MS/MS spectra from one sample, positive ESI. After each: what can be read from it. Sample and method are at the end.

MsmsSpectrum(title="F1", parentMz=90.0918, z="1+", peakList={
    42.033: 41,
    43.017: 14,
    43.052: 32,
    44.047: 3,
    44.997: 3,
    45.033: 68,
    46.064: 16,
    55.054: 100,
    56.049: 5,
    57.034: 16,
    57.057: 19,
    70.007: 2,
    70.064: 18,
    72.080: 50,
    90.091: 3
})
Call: C4H12NO+; most likely C4H11NO as [M+H]+. No structure assigned. A better scan would help confirm this. It comes off at 1523 s.
Annotated peaks: 90.091 = C4H12NO+ (precursor) | 72.080 = C4H10N+ loss of H2O | 56.049 = C3H6N+ loss of CH6O | 55.054 = C4H7+ loss of H2O + NH3 | 46.064 = C2H8N+ loss of C2H4O | 45.033 = C2H5O+ loss of C2H7N | 43.017 = C2H3O+ loss of C2H9N | 42.033 = C2H4N+ loss of C2H8O
Possible structures for C4H11NO [M+H]+ (probability): Dimethylethanolamine, CN(C)CCO (0.36) | 4-Amino-1-butanol, NCCCCO (0.09) | 3-aminobutan-2-ol, CC(N)C(C)O (0.04) | other (0.51)

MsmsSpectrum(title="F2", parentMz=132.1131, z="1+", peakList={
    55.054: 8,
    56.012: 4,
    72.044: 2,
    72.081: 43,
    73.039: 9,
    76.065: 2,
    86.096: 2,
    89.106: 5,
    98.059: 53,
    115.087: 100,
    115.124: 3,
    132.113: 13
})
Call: Tentatively N-carbamoylputrescine, NCCCCNC(N)=O (C5H13N3O, [M+H]+). Class: Carboximidic acids and derivatives. It comes off at 1539 s.
Annotated peaks: 132.113 = C5H14N3O+ (precursor) | 115.087 = C5H11N2O+ loss of NH3 | 89.106 = C4H13N2+ loss of HNCO | 73.039 = C2H5N2O+ loss of C3H9N | 72.081 = C4H10N+ loss of CH4N2O | 55.054 = C4H7+ loss of CH7N3O
Possible structures for C5H13N3O [M+H]+ (probability): N-carbamoylputrescine, NCCCCNC(N)=O (0.69) | other (0.31)

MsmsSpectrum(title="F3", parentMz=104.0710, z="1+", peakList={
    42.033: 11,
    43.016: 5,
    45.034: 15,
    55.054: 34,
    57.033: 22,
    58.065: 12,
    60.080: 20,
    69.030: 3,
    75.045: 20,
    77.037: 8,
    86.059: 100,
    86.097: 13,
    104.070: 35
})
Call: Tentatively 3-aminoisobutanoic acid, CC(CN)C(=O)O (C4H9NO2, [M+H]+). It comes off at 1541 s.
Annotated peaks: 104.070 = C4H10NO2+ (precursor) | 86.059 = C4H8NO+ loss of H2O | 75.045 = C3H7O2+ loss of CH3N | 60.080 = C3H10N+ loss of CO2 | 58.065 = C3H8N+ loss of CH2O2 | 57.033 = C3H5O+ loss of CH5NO | 45.034 = C2H5O+ loss of C2H5NO | 42.033 = C2H4N+ loss of C2H6O2
Possible structures for C4H9NO2 [M+H]+ (probability): 3-aminoisobutanoic acid, CC(CN)C(=O)O (0.65) | other (0.35)

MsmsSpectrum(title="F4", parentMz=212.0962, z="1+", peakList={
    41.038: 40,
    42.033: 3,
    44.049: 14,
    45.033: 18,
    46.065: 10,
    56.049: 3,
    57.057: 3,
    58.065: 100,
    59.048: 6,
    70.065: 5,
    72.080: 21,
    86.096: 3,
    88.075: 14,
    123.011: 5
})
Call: Likely C[N+](C)(CCO)CCCS(=O)(=O)[O-] (C7H18NO4S, [M]+). It comes off at 1558 s.
Annotated peaks: 123.011 = C3H7O3S+ loss of C4H11NO | 88.075 = C4H10NO+ | 72.080 = C4H10N+ | 70.065 = C4H8N+ | 59.048 = C3H7O+ | 58.065 = C3H8N+ dimethyliminium | 46.065 = C2H8N+ | 45.033 = C2H5O+ | 44.049 = C2H6N+ | 41.038 = C3H5+
Possible structures for C7H17NO4S [M]+ (probability): C[N+](C)(CCO)CCCS(=O)(=O)[O-] (0.81) | other (0.19)

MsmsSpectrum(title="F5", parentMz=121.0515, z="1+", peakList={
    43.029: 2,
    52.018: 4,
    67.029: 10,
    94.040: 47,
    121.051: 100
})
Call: Likely Purine, c1ncc2nc[nH]c2n1 (C5H4N4, [M+H]+). It comes off at 1567 s.
Annotated peaks: 121.051 = C5H5N4+ (precursor) | 94.040 = C4H4N3+ loss of HCN | 67.029 = C3H3N2+ loss of C2H2N2 | 52.018 = C3H2N+ loss of C2H3N3
Possible structures for C5H4N4 [M+H]+ (probability): Purine, c1ncc2nc[nH]c2n1 (0.86) | other (0.14)

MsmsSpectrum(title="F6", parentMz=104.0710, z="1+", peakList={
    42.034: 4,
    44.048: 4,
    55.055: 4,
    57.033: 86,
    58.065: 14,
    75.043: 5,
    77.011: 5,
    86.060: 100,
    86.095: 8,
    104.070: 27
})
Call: [M+H]+ of C4H9NO2; a weak lead is 3-aminoisobutanoic acid, CC(CN)C(=O)O or something close to it. It comes off at 1581 s.
Annotated peaks: 104.070 = C4H10NO2+ (precursor) | 86.060 = C4H8NO+ loss of H2O | 75.043 = C3H7O2+ loss of CH3N | 58.065 = C3H8N+ loss of CH2O2 | 57.033 = C3H5O+ loss of CH5NO | 42.034 = C2H4N+ loss of C2H6O2
Possible structures for C4H9NO2 [M+H]+ (probability): 3-aminoisobutanoic acid, CC(CN)C(=O)O (0.39) | other (0.61)

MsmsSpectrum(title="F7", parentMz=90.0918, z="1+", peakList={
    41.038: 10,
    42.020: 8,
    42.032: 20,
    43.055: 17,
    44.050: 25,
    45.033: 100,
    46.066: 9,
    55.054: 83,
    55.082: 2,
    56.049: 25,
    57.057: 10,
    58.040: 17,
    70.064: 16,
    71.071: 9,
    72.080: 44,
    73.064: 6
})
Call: Tentatively Dimethylethanolamine, CN(C)CCO (C4H11NO, [M+H]+). It comes off at 1602 s.
Annotated peaks: 73.064 = C4H9O+ loss of NH3 | 72.080 = C4H10N+ loss of H2O | 56.049 = C3H6N+ loss of CH6O | 55.054 = C4H7+ loss of H2O + NH3 | 46.066 = C2H8N+ loss of C2H4O | 45.033 = C2H5O+ loss of C2H7N | 44.050 = C2H6N+ loss of C2H6O | 43.055 = C3H7+ loss of CH5NO | 41.038 = C3H5+ loss of CH7NO
Possible structures for C4H11NO [M+H]+ (probability): Dimethylethanolamine, CN(C)CCO (0.57) | 3-aminobutan-2-ol, CC(N)C(C)O (0.15) | other (0.28)

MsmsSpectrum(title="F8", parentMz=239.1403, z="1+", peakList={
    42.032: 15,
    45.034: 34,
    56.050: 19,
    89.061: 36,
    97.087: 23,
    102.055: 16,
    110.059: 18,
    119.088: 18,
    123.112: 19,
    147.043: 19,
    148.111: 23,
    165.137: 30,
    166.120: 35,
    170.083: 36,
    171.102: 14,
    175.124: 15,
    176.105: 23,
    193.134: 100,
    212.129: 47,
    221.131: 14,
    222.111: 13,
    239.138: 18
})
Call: Composition C12H19N2O3+; not identified further. It comes off at 1605 s.

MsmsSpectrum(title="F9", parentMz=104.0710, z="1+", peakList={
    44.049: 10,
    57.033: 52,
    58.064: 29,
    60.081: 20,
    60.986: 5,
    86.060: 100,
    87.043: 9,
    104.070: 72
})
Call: [M+H]+ of C4H9NO2; a weak lead is 3-aminoisobutanoic acid, CC(CN)C(=O)O or something close to it. It comes off at 1614 s.
Annotated peaks: 104.070 = C4H10NO2+ (precursor) | 87.043 = C4H7O2+ loss of NH3 | 86.060 = C4H8NO+ loss of H2O | 60.081 = C3H10N+ loss of CO2 | 58.064 = C3H8N+ loss of CH2O2 | 57.033 = C3H5O+ loss of CH5NO | 44.049 = C2H6N+ loss of C2H4O2
Possible structures for C4H9NO2 [M+H]+ (probability): 3-aminoisobutanoic acid, CC(CN)C(=O)O (0.39) | other (0.61)

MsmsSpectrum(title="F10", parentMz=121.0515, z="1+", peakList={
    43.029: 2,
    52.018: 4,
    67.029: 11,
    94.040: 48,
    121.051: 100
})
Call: Likely Purine, c1ncc2nc[nH]c2n1 (C5H4N4, [M+H]+). It comes off at 1630 s.
Annotated peaks: 121.051 = C5H5N4+ (precursor) | 94.040 = C4H4N3+ loss of HCN | 67.029 = C3H3N2+ loss of C2H2N2 | 52.018 = C3H2N+ loss of C2H3N3
Possible structures for C5H4N4 [M+H]+ (probability): Purine, c1ncc2nc[nH]c2n1 (0.86) | other (0.14)

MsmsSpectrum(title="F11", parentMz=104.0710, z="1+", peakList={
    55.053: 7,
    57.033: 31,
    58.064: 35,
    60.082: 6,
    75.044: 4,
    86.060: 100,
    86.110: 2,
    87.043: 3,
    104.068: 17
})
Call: [M+H]+ of C4H9NO2; a weak lead is 3-aminoisobutanoic acid, CC(CN)C(=O)O or something close to it. It comes off at 1644 s.
Annotated peaks: 86.060 = C4H8NO+ loss of H2O | 75.044 = C3H7O2+ loss of CH3N | 60.082 = C3H10N+ loss of CO2 | 58.064 = C3H8N+ loss of CH2O2 | 57.033 = C3H5O+ loss of CH5NO
Possible structures for C4H9NO2 [M+H]+ (probability): 3-aminoisobutanoic acid, CC(CN)C(=O)O (0.40) | other (0.60)

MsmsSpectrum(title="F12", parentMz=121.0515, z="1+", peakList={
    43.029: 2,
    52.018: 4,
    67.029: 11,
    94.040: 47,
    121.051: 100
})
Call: Likely Purine, c1ncc2nc[nH]c2n1 (C5H4N4, [M+H]+). It comes off at 1661 s.
Annotated peaks: 121.051 = C5H5N4+ (precursor) | 94.040 = C4H4N3+ loss of HCN | 67.029 = C3H3N2+ loss of C2H2N2 | 52.018 = C3H2N+ loss of C2H3N3
Possible structures for C5H4N4 [M+H]+ (probability): Purine, c1ncc2nc[nH]c2n1 (0.86) | other (0.14)

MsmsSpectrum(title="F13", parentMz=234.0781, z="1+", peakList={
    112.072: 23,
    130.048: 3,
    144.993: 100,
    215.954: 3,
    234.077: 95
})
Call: Tentatively C[N+](C)(CCO)CCCS(=O)(=O)[O-] (C7H17NO4S, [M+Na]+). A better scan would help confirm this. It comes off at 1666 s.
Annotated peaks: 234.077 = C7H17NNaO4S+ (precursor) | 144.993 = C3H6NaO3S+ loss of C4H11NO | 112.072 = C4H11NNaO+
Possible structures for C7H17NO4S [M+Na]+ (probability): C[N+](C)(CCO)CCCS(=O)(=O)[O-] (0.57) | other (0.43)

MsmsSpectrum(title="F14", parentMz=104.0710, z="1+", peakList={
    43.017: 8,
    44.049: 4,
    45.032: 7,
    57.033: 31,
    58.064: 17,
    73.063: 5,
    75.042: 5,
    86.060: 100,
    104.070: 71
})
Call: [M+H]+ of C4H9NO2; a weak lead is 3-aminoisobutanoic acid, CC(CN)C(=O)O or something close to it. It comes off at 1676 s.
Annotated peaks: 104.070 = C4H10NO2+ (precursor) | 86.060 = C4H8NO+ loss of H2O | 58.064 = C3H8N+ loss of CH2O2 | 57.033 = C3H5O+ loss of CH5NO | 45.032 = C2H5O+ loss of C2H5NO | 44.049 = C2H6N+ loss of C2H4O2
Possible structures for C4H9NO2 [M+H]+ (probability): 3-aminoisobutanoic acid, CC(CN)C(=O)O (0.39) | other (0.61)

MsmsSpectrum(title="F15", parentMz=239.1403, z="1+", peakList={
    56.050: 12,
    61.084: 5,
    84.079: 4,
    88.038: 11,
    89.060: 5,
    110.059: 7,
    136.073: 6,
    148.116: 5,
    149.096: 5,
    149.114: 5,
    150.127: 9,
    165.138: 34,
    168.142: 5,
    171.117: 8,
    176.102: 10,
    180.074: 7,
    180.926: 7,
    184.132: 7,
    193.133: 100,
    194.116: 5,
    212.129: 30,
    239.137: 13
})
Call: Composition C12H19N2O3+; not identified further. A better scan would help confirm this. It comes off at 1682 s.
Annotated peaks: 239.137 = C12H19N2O3+ (precursor) | 193.133 = C11H17N2O+ loss of CH2O2 | 184.132 = C10H18NO2+ loss of C2HNO | 165.138 = C10H17N2+ loss of C2H2O3 | 150.127 = C10H16N+ loss of C2H3NO3 | 149.096 = C10H13O+ loss of C2H6N2O2 | 110.059 = C6H8NO+ | 88.038 = C3H6NO2+ | 56.050 = C3H6N+
Possible structures for C12H18N2O3 [M+H]+ (probability): O=C(O)C1C2CNCC(C2)C2CCCC(=O)N21 (0.04) | 2-amino-6-(2-formyl-5-methylpyrrol-1-yl)hexanoic acid, Cc1ccc(C=O)n1CCCCC(N)C(=O)O (in silico) (0.04) | O=C(O)C1CC2(CN1)CC1(CCCC1)NC2=O (0.03) | other (0.89)

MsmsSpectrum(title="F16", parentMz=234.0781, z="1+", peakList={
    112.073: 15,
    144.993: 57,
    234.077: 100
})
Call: C7H17NNaO4S+; most likely C7H17NO4S as [M+Na]+. No structure assigned. It comes off at 1698 s.
Annotated peaks: 234.077 = C7H17NNaO4S+ (precursor) | 144.993 = C3H6NaO3S+ loss of C4H11NO | 112.073 = C4H11NNaO+
Possible structures for C7H17NO4S [M+Na]+ (probability): C[N+](C)(CCO)CCCS(=O)(=O)[O-] (0.22) | other (0.78)

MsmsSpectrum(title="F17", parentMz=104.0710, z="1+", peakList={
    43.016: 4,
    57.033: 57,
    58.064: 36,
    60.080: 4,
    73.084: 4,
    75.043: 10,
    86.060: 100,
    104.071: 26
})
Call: [M+H]+ of C4H9NO2; a weak lead is 3-aminoisobutanoic acid, CC(CN)C(=O)O or something close to it. It comes off at 1710 s.
Annotated peaks: 104.071 = C4H10NO2+ (precursor) | 86.060 = C4H8NO+ loss of H2O | 58.064 = C3H8N+ loss of CH2O2 | 57.033 = C3H5O+ loss of CH5NO
Possible structures for C4H9NO2 [M+H]+ (probability): 3-aminoisobutanoic acid, CC(CN)C(=O)O (0.40) | other (0.60)

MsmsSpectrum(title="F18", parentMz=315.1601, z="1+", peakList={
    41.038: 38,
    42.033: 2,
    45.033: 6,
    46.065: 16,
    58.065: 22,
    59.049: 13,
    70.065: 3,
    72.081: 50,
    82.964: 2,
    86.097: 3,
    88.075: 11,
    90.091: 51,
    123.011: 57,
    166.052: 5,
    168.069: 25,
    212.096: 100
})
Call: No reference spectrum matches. Formula: undetermined. Low-mass fragments fit 90.091 C4H12NO+, 88.075 C4H10NO+, 72.081 C4H10N+, 59.049 C3H7O+, 58.065 C3H8N+, 46.065 C2H8N+, 45.033 C2H5O+, 41.038 C3H5+. It comes off at 1712 s.

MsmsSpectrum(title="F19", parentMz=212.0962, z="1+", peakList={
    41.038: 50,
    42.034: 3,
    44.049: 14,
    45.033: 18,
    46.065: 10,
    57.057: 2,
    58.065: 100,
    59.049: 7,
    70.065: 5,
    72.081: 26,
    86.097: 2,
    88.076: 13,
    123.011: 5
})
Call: Likely C[N+](C)(CCO)CCCS(=O)(=O)[O-] (C7H18NO4S, [M]+). Class: Organic sulfonic acids and derivatives. It comes off at 1718 s.
Annotated peaks: 123.011 = C3H7O3S+ loss of C4H11NO | 88.076 = C4H10NO+ | 72.081 = C4H10N+ | 70.065 = C4H8N+ | 59.049 = C3H7O+ | 58.065 = C3H8N+ dimethyliminium | 46.065 = C2H8N+ | 45.033 = C2H5O+ | 44.049 = C2H6N+ | 41.038 = C3H5+
Possible structures for C7H17NO4S [M]+ (probability): C[N+](C)(CCO)CCCS(=O)(=O)[O-] (0.81) | other (0.19)

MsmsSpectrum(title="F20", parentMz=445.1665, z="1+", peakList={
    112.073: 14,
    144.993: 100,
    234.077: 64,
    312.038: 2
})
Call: Ion formula probably C14H34N2NaO8S2+. It comes off at 1721 s.
Annotated peaks: 234.077 = C7H17NNaO4S+ | 112.073 = C4H11NNaO+

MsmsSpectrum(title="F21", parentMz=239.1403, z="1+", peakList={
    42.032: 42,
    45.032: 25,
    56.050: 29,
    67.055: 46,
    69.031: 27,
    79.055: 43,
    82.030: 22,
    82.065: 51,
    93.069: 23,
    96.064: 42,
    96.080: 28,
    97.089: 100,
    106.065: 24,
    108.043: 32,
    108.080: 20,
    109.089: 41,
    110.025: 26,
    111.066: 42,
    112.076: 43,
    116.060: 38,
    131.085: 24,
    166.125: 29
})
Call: Ion formula probably C12H19N2O3+. It comes off at 1722 s.
Annotated peaks: 131.085 = C10H11+ | 112.076 = C6H10NO+ | 108.080 = C7H10N+ | 106.065 = C7H8N+ | 96.080 = C6H10N+ | 93.069 = C7H9+ | 82.065 = C5H8N+ | 79.055 = C6H7+ | 67.055 = C5H7+ | 56.050 = C3H6N+
Possible structures for C12H18N2O3 [M+H]+ (probability): Secobarbital, C=CCC1(C(C)CCC)C(O)=NC(=O)N=C1O (0.07) | C=CCC1(C(C)C)C(=O)N(C)C(=O)N(C)C1=O (0.04) | other (0.89)

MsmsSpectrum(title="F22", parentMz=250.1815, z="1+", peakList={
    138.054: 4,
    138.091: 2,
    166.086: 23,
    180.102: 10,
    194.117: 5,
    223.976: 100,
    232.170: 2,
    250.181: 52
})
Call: Ion formula probably C15H24NO2+. Much of the strong signal is not assigned to this ion. It comes off at 1742 s.

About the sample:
Organism or sample type: Mus musculus
Instrument: Agilent 6545 series quadrupole
Preparation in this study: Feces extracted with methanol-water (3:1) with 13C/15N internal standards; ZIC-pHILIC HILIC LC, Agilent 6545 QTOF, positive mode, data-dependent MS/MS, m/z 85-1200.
Mouse group: A
Strain: C57BL/6
Material: feces
Time: day 14
Project: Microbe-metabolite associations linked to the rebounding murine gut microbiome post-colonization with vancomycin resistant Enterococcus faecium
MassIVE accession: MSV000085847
